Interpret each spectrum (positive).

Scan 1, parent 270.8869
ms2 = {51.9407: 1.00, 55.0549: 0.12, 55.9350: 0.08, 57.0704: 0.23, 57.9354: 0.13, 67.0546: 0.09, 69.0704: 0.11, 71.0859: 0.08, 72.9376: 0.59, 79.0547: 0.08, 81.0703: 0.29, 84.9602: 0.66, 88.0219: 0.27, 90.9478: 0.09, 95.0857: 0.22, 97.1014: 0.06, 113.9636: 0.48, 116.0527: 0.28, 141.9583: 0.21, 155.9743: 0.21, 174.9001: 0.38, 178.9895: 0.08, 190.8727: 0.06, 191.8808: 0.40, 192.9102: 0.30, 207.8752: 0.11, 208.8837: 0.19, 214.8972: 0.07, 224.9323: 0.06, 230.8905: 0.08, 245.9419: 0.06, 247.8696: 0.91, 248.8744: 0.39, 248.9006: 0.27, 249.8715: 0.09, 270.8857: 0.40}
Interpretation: Likely inorganic or metal-containing ion. RT = 5.8 min

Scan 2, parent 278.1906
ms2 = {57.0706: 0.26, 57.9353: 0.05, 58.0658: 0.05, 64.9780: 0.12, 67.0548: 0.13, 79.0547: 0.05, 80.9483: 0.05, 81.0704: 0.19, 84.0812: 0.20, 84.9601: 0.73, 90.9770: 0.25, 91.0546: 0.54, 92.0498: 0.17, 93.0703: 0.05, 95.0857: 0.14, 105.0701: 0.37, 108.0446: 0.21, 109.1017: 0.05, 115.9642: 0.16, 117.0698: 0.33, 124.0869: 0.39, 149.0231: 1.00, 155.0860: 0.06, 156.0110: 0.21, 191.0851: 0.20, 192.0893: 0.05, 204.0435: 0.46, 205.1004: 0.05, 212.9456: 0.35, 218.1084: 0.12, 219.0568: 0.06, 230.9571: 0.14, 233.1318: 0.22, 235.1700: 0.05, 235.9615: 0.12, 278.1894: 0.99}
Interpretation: Composition C20H24N+; not identified further. Some main peaks are unassigned, so the spectrum may be mixed. RT = 5.8 min

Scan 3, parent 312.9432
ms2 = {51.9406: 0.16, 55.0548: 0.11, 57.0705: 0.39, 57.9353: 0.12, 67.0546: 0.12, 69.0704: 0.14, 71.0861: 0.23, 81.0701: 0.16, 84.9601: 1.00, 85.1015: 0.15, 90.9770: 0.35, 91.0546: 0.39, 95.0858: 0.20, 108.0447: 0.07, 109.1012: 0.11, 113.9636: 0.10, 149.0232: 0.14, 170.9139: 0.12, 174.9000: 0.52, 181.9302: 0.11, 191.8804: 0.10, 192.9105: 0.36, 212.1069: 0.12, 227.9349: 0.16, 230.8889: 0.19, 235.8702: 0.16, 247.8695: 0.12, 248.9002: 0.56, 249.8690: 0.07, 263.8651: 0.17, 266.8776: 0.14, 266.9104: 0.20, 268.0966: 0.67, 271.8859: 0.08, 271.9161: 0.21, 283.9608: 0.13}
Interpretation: Likely inorganic or metal-containing ion. This scan alone may not settle the call. RT = 5.8 min

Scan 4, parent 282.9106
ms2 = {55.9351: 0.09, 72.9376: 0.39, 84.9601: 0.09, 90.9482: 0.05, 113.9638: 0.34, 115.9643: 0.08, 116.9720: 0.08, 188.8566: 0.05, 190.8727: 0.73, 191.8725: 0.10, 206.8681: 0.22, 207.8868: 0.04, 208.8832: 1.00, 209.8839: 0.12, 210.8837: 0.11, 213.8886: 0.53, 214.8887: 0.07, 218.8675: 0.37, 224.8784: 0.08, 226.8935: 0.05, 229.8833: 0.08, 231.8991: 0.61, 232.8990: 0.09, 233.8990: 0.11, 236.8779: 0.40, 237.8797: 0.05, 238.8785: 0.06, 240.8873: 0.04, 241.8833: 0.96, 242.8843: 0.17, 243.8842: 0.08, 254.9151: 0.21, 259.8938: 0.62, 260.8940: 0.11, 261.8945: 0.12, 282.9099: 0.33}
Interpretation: Likely inorganic or metal-containing ion. RT = 5.9 min

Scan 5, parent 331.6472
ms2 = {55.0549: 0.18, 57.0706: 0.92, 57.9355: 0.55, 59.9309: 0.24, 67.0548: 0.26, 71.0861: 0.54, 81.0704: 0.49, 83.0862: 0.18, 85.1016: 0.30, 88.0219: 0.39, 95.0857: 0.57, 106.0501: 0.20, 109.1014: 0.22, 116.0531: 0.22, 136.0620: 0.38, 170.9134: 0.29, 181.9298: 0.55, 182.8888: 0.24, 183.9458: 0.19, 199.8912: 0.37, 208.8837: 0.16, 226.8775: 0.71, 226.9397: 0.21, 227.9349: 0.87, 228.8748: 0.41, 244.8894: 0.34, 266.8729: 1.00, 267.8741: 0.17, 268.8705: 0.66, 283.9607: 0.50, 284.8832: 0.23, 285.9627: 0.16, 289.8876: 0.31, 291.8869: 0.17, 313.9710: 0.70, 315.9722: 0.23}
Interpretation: Low-mass fragments fit 109.1014 C8H13+, 106.0501 C3H8NO3+, 95.0857 C7H11+, 85.1016 C6H13+, 83.0862 C6H11+, 81.0704 C6H9+, 71.0861 C5H11+, 67.0548 C5H7+, 57.0706 C4H9+, 55.0549 C4H7+. RT = 5.9 min

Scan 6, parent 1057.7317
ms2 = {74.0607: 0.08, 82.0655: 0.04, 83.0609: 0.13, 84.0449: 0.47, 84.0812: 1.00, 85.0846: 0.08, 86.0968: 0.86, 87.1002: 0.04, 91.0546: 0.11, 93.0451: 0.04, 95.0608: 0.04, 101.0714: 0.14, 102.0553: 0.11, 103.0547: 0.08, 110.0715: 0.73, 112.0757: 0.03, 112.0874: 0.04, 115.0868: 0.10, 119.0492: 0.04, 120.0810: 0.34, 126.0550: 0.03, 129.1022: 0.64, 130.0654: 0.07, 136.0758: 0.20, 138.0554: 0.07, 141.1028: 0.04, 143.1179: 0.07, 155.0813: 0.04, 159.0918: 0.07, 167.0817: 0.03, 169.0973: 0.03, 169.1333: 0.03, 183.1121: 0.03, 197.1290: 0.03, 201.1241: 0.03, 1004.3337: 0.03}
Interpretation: Low-mass fragments fit 159.0918 C10H11N2+, 138.0554 C7H8NO2+, 130.0654 C9H8N+, 120.0810 C8H10N+, 115.0868 C5H11N2O+, 110.0715 C5H8N3+, 103.0547 C8H7+, 102.0553 C4H8NO2+, 101.0714 C4H9N2O+, 91.0546 C7H7+, 86.0968 C5H12N+, 84.0812 C5H10N+, 84.0449 C4H6NO+, 83.0609 C4H7N2+, 74.0607 C3H8NO+. Often a marker: 120.0810 (phenylalanine immonium), 110.0715 (histidine immonium), 84.0812 (lysine or pipecolate immonium); isomers are possible. RT = 5.9 min

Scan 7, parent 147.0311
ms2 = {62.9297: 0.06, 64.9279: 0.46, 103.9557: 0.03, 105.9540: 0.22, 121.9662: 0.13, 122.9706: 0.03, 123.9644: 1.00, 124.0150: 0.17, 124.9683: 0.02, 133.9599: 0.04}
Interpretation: Likely inorganic or metal-containing ion. RT = 5.9 min

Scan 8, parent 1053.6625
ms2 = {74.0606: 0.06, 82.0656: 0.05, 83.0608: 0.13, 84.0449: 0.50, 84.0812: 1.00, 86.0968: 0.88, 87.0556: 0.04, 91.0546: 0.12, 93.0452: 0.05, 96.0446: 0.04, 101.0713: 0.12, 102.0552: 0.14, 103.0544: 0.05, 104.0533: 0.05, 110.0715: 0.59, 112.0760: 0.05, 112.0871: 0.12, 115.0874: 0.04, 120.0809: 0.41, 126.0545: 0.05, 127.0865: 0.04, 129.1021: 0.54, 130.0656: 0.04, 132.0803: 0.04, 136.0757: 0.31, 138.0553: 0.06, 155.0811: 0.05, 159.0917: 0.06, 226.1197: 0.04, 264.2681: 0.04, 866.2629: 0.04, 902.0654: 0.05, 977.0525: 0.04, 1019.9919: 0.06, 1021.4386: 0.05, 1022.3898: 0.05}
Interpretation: Low-mass fragments fit 159.0917 C10H11N2+, 120.0809 C8H10N+, 112.0871 C5H10N3+, 112.0760 C6H10NO+, 110.0715 C5H8N3+, 103.0544 C8H7+, 102.0552 C4H8NO2+, 101.0713 C4H9N2O+, 93.0452 C5H5N2+, 91.0546 C7H7+, 86.0968 C5H12N+, 84.0812 C5H10N+, 84.0449 C4H6NO+, 83.0608 C4H7N2+, 74.0606 C3H8NO+. Often a marker: 120.0809 (phenylalanine immonium), 110.0715 (histidine immonium), 86.0968 (leucine or isoleucine immonium); isomers are possible. RT = 5.9 min

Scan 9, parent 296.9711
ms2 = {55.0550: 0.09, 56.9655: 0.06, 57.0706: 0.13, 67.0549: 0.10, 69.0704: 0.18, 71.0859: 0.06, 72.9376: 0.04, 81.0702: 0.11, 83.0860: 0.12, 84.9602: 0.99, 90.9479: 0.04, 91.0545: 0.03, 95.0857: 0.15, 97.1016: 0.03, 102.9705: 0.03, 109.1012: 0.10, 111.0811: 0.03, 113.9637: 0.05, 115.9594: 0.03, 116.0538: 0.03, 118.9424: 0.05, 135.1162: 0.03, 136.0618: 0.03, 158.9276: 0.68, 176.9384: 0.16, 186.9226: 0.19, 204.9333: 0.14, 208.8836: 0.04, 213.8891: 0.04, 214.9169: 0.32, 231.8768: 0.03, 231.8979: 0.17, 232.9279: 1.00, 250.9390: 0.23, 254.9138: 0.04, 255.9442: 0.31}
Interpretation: Likely inorganic or metal-containing ion. RT = 6.0 min

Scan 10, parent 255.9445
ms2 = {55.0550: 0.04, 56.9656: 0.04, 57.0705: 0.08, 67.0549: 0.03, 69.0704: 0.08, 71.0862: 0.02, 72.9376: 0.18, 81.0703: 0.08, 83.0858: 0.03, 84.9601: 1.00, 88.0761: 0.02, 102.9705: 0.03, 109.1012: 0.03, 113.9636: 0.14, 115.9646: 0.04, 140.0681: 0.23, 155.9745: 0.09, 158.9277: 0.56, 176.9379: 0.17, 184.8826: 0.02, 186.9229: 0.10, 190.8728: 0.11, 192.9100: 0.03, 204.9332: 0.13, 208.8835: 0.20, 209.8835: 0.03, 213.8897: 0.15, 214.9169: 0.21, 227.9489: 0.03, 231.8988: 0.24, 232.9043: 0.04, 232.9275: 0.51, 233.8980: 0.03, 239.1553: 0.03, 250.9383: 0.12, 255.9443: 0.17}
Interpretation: Likely inorganic or metal-containing ion. RT = 6.0 min

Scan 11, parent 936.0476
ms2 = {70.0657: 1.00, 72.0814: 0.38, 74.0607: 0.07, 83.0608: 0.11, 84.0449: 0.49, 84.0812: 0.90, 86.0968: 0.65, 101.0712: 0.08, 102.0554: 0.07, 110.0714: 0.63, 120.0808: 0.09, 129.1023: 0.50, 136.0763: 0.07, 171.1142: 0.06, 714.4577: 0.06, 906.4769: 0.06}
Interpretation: Low-mass fragments fit 136.0763 C8H10NO+, 120.0808 C8H10N+, 110.0714 C5H8N3+, 102.0554 C4H8NO2+, 101.0712 C4H9N2O+, 86.0968 C5H12N+, 84.0812 C5H10N+, 84.0449 C4H6NO+, 83.0608 C4H7N2+, 74.0607 C3H8NO+, 72.0814 C4H10N+, 70.0657 C4H8N+. Often a marker: 110.0714 (histidine immonium), 86.0968 (leucine or isoleucine immonium), 84.0812 (lysine or pipecolate immonium); isomers are possible. RT = 6.1 min

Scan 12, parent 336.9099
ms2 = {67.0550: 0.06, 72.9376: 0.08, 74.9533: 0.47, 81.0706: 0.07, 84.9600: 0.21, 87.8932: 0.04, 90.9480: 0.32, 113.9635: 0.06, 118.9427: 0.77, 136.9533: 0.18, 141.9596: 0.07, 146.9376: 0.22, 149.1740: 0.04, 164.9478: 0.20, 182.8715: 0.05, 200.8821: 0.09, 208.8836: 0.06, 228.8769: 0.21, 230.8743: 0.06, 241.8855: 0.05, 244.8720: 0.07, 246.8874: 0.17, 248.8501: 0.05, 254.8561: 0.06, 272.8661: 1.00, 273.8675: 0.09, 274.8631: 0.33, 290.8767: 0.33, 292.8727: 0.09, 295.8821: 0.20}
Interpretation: Likely inorganic or metal-containing ion. RT = 6.2 min

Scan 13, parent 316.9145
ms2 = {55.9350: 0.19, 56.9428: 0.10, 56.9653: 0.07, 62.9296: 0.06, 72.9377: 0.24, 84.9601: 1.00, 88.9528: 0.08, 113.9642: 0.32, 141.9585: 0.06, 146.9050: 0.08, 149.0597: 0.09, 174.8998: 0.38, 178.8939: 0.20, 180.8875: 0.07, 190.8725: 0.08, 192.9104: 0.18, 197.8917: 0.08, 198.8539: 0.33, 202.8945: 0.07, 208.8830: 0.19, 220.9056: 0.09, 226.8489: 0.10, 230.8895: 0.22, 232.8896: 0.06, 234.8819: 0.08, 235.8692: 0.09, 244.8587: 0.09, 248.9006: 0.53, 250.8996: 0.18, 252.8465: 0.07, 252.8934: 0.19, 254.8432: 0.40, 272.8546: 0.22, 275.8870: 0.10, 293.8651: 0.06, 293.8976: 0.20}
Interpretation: Likely inorganic or metal-containing ion. RT = 6.3 min

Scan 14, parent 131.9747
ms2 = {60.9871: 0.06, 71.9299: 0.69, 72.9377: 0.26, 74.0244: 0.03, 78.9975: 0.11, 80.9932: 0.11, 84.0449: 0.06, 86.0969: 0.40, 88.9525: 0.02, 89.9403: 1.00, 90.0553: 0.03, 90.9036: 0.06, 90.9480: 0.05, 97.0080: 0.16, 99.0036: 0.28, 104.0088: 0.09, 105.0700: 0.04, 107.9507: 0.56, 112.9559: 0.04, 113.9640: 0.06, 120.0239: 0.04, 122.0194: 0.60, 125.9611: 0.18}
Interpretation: Unassigned. RT = 6.7 min

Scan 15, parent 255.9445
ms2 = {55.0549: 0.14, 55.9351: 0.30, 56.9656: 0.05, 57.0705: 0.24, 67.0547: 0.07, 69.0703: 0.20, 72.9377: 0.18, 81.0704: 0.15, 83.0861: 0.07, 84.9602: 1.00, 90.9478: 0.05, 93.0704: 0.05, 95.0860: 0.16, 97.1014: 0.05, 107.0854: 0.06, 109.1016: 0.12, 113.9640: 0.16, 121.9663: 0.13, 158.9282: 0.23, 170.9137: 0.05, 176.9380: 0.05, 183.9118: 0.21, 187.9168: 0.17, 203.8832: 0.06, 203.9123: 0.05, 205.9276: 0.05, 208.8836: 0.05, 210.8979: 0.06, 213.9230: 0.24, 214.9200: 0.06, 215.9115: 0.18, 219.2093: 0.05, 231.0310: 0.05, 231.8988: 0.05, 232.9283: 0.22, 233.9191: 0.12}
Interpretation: Likely inorganic or metal-containing ion. RT = 6.7 min

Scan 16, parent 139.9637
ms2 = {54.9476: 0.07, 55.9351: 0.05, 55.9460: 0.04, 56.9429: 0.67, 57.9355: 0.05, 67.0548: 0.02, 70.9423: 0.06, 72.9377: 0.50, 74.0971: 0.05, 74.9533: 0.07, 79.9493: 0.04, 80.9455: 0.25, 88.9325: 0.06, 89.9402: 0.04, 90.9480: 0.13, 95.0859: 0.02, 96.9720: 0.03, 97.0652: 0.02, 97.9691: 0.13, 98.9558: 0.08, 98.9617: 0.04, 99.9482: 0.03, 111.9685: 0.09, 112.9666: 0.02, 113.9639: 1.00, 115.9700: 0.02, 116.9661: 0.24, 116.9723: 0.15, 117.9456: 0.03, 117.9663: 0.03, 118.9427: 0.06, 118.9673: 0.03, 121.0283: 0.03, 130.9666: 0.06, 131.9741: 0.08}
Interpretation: Likely inorganic or metal-containing ion. RT = 6.9 min

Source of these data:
Instrument: Q Exactive Plus
Preparation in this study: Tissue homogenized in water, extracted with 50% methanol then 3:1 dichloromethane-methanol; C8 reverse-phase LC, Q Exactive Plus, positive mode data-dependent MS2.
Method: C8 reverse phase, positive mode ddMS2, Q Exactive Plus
Run type: pooled QC
Study: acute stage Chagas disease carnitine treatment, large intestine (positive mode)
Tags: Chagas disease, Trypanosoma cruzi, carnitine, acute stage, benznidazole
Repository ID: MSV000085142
